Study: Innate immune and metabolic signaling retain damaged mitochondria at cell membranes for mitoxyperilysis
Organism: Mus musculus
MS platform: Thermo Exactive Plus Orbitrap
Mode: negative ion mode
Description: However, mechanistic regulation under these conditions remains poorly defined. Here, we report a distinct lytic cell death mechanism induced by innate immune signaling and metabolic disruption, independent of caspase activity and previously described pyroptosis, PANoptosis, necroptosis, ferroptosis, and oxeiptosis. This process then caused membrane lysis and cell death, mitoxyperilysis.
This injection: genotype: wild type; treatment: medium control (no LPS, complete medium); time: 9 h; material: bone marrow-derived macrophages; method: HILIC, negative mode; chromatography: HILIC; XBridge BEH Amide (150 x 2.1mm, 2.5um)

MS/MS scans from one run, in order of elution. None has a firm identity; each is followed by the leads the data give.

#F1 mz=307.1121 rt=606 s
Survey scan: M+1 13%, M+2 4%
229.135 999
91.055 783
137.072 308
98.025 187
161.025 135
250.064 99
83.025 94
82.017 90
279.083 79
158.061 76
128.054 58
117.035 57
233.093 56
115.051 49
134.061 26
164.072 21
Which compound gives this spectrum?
[M-H]- of C15H20N2O3S; best candidate, uncertain: benzylpenilloic acid, CC1(C)SC(CNC(=O)Cc2ccccc2)NC1C(=O)O.
Structure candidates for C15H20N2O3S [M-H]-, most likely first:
- 56% benzylpenilloic acid, CC1(C)SC(CNC(=O)Cc2ccccc2)NC1C(=O)O
- 3% CC1(C)CNC(C(NC(=O)Cc2ccccc2)C(=O)O)S1
- 41% other
Peak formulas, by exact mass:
- 83.025: C3H3N2O-
- 91.055: C7H7-
- 98.025: C4H4NO2-
- 115.051: C4H7N2O2-
- 117.035: C8H5O-
- 128.054: C6H10NS-
- 137.072: C7H9N2O-
- 158.061: C10H8NO-
- 161.025: C9H5O3-
- 229.135: C14H17N2O- loss of CH2O2S
- 233.093: C12H13N2O3- loss of C3H6S

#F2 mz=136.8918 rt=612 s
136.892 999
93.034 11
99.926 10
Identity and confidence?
Likely inorganic or metal-containing ion. This scan alone may not settle the call.

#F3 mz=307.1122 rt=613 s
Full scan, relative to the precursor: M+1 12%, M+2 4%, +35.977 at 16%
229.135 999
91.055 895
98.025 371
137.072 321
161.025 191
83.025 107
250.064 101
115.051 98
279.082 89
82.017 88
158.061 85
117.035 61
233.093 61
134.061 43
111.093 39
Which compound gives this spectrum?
[M-H]- of C15H20N2O3S; best candidate, uncertain: benzylpenilloic acid, CC1(C)SC(CNC(=O)Cc2ccccc2)NC1C(=O)O.
Structure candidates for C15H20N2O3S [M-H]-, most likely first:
- 56% benzylpenilloic acid, CC1(C)SC(CNC(=O)Cc2ccccc2)NC1C(=O)O
- 3% CC1(C)CNC(C(NC(=O)Cc2ccccc2)C(=O)O)S1
- 41% other
Peak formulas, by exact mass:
- 83.025: C3H3N2O-
- 91.055: C7H7-
- 98.025: C4H4NO2-
- 115.051: C4H7N2O2-
- 117.035: C8H5O-
- 134.061: C8H8NO-
- 137.072: C7H9N2O-
- 158.061: C10H8NO-
- 161.025: C9H5O3-
- 229.135: C14H17N2O- loss of CH2O2S
- 233.093: C12H13N2O3- loss of C3H6S

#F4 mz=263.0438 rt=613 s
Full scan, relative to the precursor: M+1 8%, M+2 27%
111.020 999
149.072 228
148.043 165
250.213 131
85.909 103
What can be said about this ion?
Tentatively deoxyuridine, O=c1ccn(C2CC(O)C(CO)O2)c(=O)[nH]1 or a related isomer (C9H12N2O5, [M+Cl]-).
Structure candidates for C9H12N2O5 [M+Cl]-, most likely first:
- 47% deoxyuridine, O=c1ccn(C2CC(O)C(CO)O2)c(=O)[nH]1
- 53% other
Peak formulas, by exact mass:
- 111.020: C4H3N2O2-
- 149.072: C8H9N2O-

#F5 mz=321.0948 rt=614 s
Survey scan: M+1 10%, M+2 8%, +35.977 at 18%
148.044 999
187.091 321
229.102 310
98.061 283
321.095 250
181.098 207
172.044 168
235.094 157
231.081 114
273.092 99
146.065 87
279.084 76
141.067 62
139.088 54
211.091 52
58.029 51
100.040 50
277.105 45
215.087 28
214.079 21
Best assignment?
[M-H]- of C12H22N2O4S2; probably CSCCC(NC(=O)C(CCSC)NC(C)=O)C(=O)O or a near isomer.
Structure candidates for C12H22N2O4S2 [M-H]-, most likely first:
- 76% CSCCC(NC(=O)C(CCSC)NC(C)=O)C(=O)O
- 24% other
Peak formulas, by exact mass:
- 58.029: C2H4NO-
- 98.061: C5H8NO-
- 100.040: C4H6NO2-
- 139.088: C7H11N2O-
- 141.067: C6H9N2O2-
- 146.065: C6H12NOS-
- 148.044: C5H10NO2S-
- 172.044: C7H10NO2S-
- 181.098: C9H13N2O2-
- 187.091: C8H15N2OS-
- 211.091: C10H15N2OS-
- 229.102: C10H17N2O2S- loss of C2H4O2S
- 231.081: C9H15N2O3S- loss of C3H6OS
- 235.094: C9H19N2OS2- loss of C3H2O3
- 273.092: C11H17N2O4S- loss of CH4S
- 277.105: C11H21N2O2S2- loss of CO2
- 279.084: C10H19N2O3S2- loss of C2H2O
- 321.095: C12H21N2O4S2- precursor

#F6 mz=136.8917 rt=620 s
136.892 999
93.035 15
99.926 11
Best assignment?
Likely inorganic or metal-containing ion. This scan alone may not settle the call.

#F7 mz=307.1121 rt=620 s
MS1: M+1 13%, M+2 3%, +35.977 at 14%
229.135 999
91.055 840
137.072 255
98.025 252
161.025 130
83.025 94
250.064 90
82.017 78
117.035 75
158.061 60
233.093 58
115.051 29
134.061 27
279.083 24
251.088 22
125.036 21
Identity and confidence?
[M-H]- of C15H20N2O3S; best candidate, uncertain: benzylpenilloic acid, CC1(C)SC(CNC(=O)Cc2ccccc2)NC1C(=O)O.
Structure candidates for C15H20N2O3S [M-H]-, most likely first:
- 56% benzylpenilloic acid, CC1(C)SC(CNC(=O)Cc2ccccc2)NC1C(=O)O
- 3% CC1(C)CNC(C(NC(=O)Cc2ccccc2)C(=O)O)S1
- 41% other
Peak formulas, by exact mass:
- 83.025: C3H3N2O-
- 91.055: C7H7-
- 98.025: C4H4NO2-
- 117.035: C8H5O-
- 137.072: C7H9N2O-
- 158.061: C10H8NO-
- 161.025: C9H5O3-
- 229.135: C14H17N2O- loss of CH2O2S
- 233.093: C12H13N2O3- loss of C3H6S

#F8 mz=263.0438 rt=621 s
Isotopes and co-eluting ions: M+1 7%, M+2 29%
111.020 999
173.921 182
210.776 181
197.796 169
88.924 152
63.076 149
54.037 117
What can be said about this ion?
Tentatively deoxyuridine, O=c1ccn(C2CC(O)C(CO)O2)c(=O)[nH]1 or a related isomer (C9H12N2O5, [M+Cl]-).
Structure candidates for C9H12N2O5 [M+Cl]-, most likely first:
- 49% deoxyuridine, O=c1ccn(C2CC(O)C(CO)O2)c(=O)[nH]1
- 51% other
Peak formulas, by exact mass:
- 111.020: C4H3N2O2-

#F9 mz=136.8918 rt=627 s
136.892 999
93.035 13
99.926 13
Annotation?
Likely inorganic or metal-containing ion. This scan alone may not settle the call.

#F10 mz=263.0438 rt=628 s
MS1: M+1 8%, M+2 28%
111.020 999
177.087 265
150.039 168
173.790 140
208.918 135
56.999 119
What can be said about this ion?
Tentatively deoxyuridine, O=c1ccn(C2CC(O)C(CO)O2)c(=O)[nH]1 or a related isomer (C9H12N2O5, [M+Cl]-). This scan alone may not settle the call.
Structure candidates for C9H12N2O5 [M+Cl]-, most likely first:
- 35% deoxyuridine, O=c1ccn(C2CC(O)C(CO)O2)c(=O)[nH]1
- 5% CC1OC(n2ccc(=O)[nH]c2=O)C(O)C1O
- 60% other
Peak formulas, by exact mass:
- 56.999: C2HO2-
- 111.020: C4H3N2O2-

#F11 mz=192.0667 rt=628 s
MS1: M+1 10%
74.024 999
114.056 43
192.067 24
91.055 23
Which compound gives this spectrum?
Ion C10H10NO3-, likely [M-H]- of C10H11NO3; structure open.
Peak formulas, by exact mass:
- 74.024: C2H4NO2-
- 192.067: C10H10NO3- precursor

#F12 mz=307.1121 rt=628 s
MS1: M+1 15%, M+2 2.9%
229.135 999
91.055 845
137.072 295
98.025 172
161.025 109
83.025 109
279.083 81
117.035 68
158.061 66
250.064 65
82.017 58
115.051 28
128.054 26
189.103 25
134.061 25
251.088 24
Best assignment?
[M-H]- of C15H20N2O3S; best candidate, uncertain: benzylpenilloic acid, CC1(C)SC(CNC(=O)Cc2ccccc2)NC1C(=O)O. Class: Carboxylic acids and derivatives.
Structure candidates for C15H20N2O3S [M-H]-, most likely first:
- 56% benzylpenilloic acid, CC1(C)SC(CNC(=O)Cc2ccccc2)NC1C(=O)O
- 3% CC1(C)CNC(C(NC(=O)Cc2ccccc2)C(=O)O)S1
- 41% other
Peak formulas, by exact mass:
- 83.025: C3H3N2O-
- 91.055: C7H7-
- 98.025: C4H4NO2-
- 117.035: C8H5O-
- 137.072: C7H9N2O-
- 158.061: C10H8NO-
- 161.025: C9H5O3-
- 229.135: C14H17N2O- loss of CH2O2S

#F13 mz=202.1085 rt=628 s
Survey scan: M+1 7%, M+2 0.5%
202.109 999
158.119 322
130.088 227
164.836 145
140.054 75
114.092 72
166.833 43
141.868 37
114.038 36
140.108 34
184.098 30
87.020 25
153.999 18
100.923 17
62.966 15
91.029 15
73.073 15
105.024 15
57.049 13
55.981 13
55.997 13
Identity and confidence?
Ion C9H16NO4-, likely [M-H]- of C9H17NO4; structure open. This scan alone may not settle the call.
Structure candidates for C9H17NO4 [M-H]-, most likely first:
- 22% N-Lactoyl-leucine (N-Lac-Leu), CC(C)CC(NC(=O)C(C)O)C(=O)O
- 4% N-Lactoyl-isoleucine (N-Lac-Ile), CCC(C)C(NC(=O)C(C)O)C(=O)O (in silico)
- 74% other
Peak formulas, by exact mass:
- 114.092: C6H12NO- loss of C3H4O3
- 130.088: C6H12NO2- loss of C3H4O2
- 140.108: C8H14NO- loss of CH2O3
- 158.119: C8H16NO2- loss of CO2
- 184.098: C9H14NO3- loss of H2O
- 202.109: C9H16NO4- precursor

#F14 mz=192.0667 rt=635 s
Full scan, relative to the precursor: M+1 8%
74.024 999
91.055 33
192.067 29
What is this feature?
Ion C10H10NO3-, likely [M-H]- of C10H11NO3; structure open.
Peak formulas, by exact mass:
- 74.024: C2H4NO2-
- 192.067: C10H10NO3- precursor

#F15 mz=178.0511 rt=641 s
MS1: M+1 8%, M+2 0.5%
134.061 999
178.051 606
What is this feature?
Tentatively Hippuric acid, O=C(O)CNC(=O)c1ccccc1 or a related isomer (C9H9NO3, [M-H]-).
Structure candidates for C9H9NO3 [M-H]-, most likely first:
- 37% Hippuric acid, O=C(O)CNC(=O)c1ccccc1
- 63% other
Peak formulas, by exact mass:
- 134.061: C8H8NO- loss of CO2
- 178.051: C9H8NO3- precursor

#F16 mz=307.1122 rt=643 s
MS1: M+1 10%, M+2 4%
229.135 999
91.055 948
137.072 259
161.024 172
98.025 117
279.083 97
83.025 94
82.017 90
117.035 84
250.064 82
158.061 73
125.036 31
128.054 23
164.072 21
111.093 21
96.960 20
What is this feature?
[M-H]- of C15H20N2O3S; best candidate, uncertain: benzylpenilloic acid, CC1(C)SC(CNC(=O)Cc2ccccc2)NC1C(=O)O.
Structure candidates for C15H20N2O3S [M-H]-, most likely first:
- 56% benzylpenilloic acid, CC1(C)SC(CNC(=O)Cc2ccccc2)NC1C(=O)O
- 3% CC1(C)CNC(C(NC(=O)Cc2ccccc2)C(=O)O)S1
- 41% other
Peak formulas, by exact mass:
- 83.025: C3H3N2O-
- 91.055: C7H7-
- 98.025: C4H4NO2-
- 117.035: C8H5O-
- 137.072: C7H9N2O-
- 158.061: C10H8NO-
- 161.024: C9H5O3-
- 229.135: C14H17N2O- loss of CH2O2S
